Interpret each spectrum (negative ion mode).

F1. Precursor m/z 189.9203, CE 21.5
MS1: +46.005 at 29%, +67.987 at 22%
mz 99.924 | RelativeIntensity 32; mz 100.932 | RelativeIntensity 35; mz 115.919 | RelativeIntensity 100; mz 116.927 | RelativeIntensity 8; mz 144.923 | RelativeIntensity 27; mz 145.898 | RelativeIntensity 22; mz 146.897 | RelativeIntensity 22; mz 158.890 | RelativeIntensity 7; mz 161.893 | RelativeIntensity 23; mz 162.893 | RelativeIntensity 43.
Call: Likely inorganic or metal-containing ion. Eluted at 23.4 min.

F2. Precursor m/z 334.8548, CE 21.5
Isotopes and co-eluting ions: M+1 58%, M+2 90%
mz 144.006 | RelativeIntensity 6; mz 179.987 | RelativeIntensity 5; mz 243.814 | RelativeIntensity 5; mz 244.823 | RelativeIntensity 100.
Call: Likely inorganic or metal-containing ion. This scan alone may not settle the call. Eluted at 23.4 min.

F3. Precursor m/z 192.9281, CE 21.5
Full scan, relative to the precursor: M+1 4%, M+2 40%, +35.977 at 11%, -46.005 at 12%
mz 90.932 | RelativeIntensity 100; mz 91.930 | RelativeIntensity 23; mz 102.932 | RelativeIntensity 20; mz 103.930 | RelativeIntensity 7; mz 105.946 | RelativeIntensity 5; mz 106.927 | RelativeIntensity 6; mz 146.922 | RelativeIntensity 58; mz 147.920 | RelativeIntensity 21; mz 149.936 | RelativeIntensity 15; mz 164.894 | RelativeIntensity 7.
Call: Likely inorganic or metal-containing ion. Eluted at 23.4 min.

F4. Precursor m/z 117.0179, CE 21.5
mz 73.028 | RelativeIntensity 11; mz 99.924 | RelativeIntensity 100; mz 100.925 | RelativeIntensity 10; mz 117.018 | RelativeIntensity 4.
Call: Likely inorganic or metal-containing ion. The spectrum may be mixed. Eluted at 23.5 min.

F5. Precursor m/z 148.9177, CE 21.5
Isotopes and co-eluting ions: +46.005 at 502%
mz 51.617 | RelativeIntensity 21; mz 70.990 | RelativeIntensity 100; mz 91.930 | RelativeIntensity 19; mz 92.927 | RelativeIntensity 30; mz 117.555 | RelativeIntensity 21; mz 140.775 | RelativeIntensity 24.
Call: Likely inorganic or metal-containing ion. This scan alone may not settle the call. Eluted at 23.5 min.

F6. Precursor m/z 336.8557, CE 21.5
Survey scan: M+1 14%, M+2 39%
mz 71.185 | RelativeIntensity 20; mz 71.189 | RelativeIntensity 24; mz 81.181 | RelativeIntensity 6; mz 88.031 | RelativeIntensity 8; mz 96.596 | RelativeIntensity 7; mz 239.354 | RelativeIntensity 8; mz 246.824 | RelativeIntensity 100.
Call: Likely inorganic or metal-containing ion. This scan alone may not settle the call. Eluted at 23.6 min.

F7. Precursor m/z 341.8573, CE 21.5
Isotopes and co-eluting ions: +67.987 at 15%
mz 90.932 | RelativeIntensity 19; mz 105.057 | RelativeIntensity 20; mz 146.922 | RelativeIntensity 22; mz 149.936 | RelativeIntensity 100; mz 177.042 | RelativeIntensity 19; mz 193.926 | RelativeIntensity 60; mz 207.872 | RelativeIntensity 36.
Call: Likely inorganic or metal-containing ion. Eluted at 23.4 min.

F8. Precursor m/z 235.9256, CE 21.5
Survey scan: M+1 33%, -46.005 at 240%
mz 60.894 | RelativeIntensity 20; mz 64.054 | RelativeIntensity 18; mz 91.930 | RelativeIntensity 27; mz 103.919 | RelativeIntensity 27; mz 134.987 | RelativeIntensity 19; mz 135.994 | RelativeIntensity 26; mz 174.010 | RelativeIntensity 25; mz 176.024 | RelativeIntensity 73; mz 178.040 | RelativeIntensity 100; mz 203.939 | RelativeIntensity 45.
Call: Likely inorganic or metal-containing ion. This scan alone may not settle the call. Eluted at 23.5 min.

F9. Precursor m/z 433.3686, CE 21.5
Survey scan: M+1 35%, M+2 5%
mz 137.982 | RelativeIntensity 1; mz 189.965 | RelativeIntensity 1; mz 245.831 | RelativeIntensity 1; mz 389.379 | RelativeIntensity 7 | ion C27H49O- (loss of CO2); mz 433.369 | RelativeIntensity 100 | ion C28H49O3- precursor.
Call: C28H49O3-; most likely C28H50O3 as [M-H]-. No structure assigned. Eluted at 23.6 min.

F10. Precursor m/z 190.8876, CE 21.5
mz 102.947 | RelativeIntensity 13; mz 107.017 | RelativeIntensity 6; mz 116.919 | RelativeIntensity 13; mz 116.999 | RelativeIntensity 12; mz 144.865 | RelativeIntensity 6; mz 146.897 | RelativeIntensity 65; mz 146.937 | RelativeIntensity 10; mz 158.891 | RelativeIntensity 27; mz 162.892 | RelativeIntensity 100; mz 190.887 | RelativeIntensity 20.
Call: Likely inorganic or metal-containing ion. The spectrum may be mixed. Eluted at 23.4 min.

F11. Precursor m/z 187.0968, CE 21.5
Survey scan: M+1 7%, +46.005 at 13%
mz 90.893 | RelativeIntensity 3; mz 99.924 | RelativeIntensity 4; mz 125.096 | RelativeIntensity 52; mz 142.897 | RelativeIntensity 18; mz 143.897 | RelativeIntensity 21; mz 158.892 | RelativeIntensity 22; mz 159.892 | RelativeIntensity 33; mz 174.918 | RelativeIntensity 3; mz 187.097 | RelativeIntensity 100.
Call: Likely inorganic or metal-containing ion. This scan alone may not settle the call. Eluted at 23.4 min.

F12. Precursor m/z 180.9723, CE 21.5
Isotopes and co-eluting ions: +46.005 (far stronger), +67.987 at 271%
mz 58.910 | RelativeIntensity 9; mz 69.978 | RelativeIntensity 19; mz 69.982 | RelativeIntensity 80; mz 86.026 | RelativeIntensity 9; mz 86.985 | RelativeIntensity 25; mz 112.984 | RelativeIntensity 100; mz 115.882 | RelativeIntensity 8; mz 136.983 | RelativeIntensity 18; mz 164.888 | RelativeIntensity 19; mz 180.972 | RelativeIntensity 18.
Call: Likely inorganic or metal-containing ion. Eluted at 23.4 min.

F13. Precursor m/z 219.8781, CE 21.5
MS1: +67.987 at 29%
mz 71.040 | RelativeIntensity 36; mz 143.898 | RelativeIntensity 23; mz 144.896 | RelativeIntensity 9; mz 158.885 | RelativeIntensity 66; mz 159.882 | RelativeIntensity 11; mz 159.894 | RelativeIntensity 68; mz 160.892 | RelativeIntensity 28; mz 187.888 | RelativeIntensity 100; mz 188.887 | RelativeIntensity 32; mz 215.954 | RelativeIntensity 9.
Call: Likely inorganic or metal-containing ion. Eluted at 23.5 min.

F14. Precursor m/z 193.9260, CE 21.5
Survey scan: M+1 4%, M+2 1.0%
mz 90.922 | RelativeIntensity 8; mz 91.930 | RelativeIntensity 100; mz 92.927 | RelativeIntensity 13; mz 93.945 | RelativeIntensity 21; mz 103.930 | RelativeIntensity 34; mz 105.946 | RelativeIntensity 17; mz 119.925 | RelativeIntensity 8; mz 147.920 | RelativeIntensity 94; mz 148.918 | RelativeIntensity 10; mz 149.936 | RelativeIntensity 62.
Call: Likely inorganic or metal-containing ion. Eluted at 23.4 min.

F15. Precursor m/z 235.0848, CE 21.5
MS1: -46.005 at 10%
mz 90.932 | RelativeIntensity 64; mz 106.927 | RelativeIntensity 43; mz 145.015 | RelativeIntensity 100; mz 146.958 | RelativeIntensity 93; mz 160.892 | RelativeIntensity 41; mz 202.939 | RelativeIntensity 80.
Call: Likely inorganic or metal-containing ion. This scan alone may not settle the call. Eluted at 23.5 min.

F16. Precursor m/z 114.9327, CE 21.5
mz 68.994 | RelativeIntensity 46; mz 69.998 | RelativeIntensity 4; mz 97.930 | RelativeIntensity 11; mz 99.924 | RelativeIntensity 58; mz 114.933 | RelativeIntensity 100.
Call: Likely inorganic or metal-containing ion. This scan alone may not settle the call. Eluted at 23.4 min.

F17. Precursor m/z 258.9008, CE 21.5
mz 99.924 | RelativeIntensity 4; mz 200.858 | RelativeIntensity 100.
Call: Likely inorganic or metal-containing ion. This scan alone may not settle the call. Eluted at 23.4 min.

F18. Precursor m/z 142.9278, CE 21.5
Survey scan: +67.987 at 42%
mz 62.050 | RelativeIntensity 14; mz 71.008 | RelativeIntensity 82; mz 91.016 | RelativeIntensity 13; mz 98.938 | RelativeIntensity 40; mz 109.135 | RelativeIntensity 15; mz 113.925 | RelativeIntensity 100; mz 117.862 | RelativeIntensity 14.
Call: Likely inorganic or metal-containing ion. This scan alone may not settle the call. Eluted at 23.4 min.

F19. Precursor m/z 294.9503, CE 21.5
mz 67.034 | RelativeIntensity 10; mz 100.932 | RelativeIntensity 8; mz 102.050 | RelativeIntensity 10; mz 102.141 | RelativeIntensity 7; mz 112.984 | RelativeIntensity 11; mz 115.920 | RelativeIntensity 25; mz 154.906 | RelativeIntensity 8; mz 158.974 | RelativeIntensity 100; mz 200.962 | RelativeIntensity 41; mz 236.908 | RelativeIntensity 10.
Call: Likely inorganic or metal-containing ion. Eluted at 23.4 min.

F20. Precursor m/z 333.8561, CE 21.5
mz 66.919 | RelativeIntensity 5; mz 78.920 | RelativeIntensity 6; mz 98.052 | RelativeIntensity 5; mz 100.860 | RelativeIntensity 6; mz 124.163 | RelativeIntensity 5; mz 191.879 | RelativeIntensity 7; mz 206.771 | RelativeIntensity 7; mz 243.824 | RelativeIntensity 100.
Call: Likely inorganic or metal-containing ion. Eluted at 23.4 min.

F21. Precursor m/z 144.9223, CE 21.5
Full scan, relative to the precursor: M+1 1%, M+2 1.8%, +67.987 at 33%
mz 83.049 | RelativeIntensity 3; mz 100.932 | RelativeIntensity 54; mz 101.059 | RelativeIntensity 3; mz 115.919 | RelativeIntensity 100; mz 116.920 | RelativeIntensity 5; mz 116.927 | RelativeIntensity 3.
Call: Likely inorganic or metal-containing ion. Eluted at 23.4 min.

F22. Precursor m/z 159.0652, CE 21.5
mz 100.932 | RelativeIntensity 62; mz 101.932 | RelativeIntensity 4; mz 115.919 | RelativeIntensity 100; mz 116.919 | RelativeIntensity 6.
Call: Likely inorganic or metal-containing ion. The spectrum may be mixed. Eluted at 23.4 min.

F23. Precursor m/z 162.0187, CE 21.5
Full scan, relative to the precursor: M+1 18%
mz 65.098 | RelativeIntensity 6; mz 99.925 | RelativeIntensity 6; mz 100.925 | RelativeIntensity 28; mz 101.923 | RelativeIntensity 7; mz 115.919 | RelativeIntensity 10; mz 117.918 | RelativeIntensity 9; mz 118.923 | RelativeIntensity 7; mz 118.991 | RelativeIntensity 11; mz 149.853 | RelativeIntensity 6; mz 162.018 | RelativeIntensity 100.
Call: Likely inorganic or metal-containing ion. Eluted at 23.5 min.

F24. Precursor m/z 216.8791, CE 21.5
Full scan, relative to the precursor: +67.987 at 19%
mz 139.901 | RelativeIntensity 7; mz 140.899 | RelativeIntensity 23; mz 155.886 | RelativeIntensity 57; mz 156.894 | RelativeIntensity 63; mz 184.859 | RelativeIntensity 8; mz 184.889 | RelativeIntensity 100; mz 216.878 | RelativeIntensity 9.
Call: Likely inorganic or metal-containing ion. Eluted at 23.5 min.

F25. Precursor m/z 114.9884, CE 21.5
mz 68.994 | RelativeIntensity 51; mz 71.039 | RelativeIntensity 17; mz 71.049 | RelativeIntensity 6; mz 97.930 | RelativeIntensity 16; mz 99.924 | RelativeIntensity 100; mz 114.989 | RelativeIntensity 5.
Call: Likely inorganic or metal-containing ion. This scan alone may not settle the call. The spectrum may be mixed. Eluted at 23.4 min.

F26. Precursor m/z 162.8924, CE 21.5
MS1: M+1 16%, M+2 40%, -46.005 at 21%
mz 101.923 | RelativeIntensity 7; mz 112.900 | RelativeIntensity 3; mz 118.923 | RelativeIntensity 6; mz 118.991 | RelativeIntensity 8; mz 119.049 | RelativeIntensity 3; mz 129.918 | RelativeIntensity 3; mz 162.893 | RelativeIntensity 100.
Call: Likely inorganic or metal-containing ion. This scan alone may not settle the call. Eluted at 23.4 min.

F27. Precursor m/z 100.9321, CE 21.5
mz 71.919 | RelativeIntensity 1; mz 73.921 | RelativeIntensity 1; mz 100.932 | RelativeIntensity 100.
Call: Likely inorganic or metal-containing ion. This scan alone may not settle the call. Eluted at 23.4 min.

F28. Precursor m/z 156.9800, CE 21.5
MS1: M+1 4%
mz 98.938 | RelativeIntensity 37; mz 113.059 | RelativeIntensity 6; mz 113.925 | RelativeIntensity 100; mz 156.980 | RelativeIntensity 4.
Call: Likely inorganic or metal-containing ion. Eluted at 23.4 min.

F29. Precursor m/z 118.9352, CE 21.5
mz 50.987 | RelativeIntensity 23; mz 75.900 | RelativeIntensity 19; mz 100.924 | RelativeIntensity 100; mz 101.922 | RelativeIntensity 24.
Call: Likely inorganic or metal-containing ion. The spectrum may be mixed. Eluted at 23.4 min.

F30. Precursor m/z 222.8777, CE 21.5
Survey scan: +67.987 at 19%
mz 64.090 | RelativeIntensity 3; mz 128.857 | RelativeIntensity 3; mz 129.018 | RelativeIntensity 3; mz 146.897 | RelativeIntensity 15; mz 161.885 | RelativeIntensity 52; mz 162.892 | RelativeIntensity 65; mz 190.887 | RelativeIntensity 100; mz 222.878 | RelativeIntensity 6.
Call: Likely inorganic or metal-containing ion. Eluted at 23.4 min.

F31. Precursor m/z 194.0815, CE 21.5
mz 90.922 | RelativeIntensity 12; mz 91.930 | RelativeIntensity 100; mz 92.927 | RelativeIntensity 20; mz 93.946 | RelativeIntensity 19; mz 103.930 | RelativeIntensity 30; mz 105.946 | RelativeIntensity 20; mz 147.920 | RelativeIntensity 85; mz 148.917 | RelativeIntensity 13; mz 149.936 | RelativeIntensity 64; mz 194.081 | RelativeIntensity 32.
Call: Likely inorganic or metal-containing ion. The spectrum may be mixed. Eluted at 23.4 min.

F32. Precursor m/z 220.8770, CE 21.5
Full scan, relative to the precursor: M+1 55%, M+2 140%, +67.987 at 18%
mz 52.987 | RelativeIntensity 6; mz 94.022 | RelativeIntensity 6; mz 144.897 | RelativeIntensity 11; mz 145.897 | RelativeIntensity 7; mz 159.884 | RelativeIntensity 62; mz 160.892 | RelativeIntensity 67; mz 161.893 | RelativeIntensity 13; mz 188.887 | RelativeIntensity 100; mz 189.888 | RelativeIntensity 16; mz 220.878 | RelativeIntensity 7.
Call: Likely inorganic or metal-containing ion. Eluted at 23.5 min.

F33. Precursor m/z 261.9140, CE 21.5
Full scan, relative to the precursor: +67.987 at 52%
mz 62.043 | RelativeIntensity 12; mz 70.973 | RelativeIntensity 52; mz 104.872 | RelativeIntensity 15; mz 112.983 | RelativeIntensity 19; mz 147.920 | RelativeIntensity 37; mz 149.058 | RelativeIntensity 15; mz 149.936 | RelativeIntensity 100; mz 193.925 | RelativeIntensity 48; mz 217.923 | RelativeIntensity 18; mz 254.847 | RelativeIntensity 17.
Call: Likely inorganic or metal-containing ion. Eluted at 23.4 min.

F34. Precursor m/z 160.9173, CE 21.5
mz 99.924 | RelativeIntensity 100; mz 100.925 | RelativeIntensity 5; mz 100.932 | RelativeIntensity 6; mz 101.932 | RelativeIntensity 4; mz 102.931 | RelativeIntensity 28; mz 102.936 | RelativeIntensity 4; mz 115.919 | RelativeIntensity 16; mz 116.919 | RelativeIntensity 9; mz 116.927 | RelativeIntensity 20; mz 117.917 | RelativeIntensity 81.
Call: Likely inorganic or metal-containing ion. The spectrum may be mixed. Eluted at 23.4 min.

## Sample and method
Sample origin: Solanum lycopersicum
Acquired on: Thermo Q Exactive Plus Orbitrap
Study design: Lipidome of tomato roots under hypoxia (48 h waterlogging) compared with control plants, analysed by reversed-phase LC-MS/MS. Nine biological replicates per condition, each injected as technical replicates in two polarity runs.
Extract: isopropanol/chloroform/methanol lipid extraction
Method: C30 reversed phase, negative mode
Strain: Moneymaker
Material: roots
Treatment: hypoxia (48 h waterlogging)
Project: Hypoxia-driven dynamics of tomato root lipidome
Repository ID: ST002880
